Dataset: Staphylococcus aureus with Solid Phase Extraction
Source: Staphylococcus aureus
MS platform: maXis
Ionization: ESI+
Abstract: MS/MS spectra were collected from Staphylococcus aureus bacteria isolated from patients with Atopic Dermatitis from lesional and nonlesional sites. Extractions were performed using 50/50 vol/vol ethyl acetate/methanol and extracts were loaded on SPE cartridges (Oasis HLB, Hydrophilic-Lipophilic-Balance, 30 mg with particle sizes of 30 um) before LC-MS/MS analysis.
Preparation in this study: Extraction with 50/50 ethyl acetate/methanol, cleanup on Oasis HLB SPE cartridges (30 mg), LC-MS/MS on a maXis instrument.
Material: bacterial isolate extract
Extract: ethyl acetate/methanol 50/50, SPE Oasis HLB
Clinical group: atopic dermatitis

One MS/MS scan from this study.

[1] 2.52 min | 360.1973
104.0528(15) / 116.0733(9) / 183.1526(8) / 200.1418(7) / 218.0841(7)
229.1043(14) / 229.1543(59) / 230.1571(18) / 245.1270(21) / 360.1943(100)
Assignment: Best ion formula, uncertain: C16H30N3O4S+. A better scan would help confirm this.
Structure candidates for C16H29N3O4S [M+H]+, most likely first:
  Met-Pro-Ile, CCC(C)C(NC(=O)C1CCCN1C(=O)C(N)CCSC)C(=O)O 25%
  Met-Pro-Leu, CSCCC(N)C(=O)N1CCCC1C(=O)NC(CC(C)C)C(=O)O 5%
  none of these 70%
Peak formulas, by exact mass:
  m/z 360.1943 C16H30N3O4S+ precursor
  m/z 245.1270 C14H17N2O2+
  m/z 229.1543 C11H21N2O3+
  m/z 229.1043 C15H17S+
  m/z 218.0841 C9H16NO3S+
  m/z 200.1418 C14H18N+
  m/z 104.0528 C4H10NS+
